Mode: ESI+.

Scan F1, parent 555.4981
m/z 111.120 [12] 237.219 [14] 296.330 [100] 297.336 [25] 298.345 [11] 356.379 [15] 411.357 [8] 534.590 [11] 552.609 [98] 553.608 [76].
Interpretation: Ion formula probably C34H67O5+. A better scan would help confirm this. Much of the strong signal is not assigned to this ion. RT = 9.1 min

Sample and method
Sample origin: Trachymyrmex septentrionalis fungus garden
MS platform: maXis
Extract: dichloromethane:methanol 2:1
Material: fungus garden
Treatment: untreated (dry)
Time: day 4
Dataset: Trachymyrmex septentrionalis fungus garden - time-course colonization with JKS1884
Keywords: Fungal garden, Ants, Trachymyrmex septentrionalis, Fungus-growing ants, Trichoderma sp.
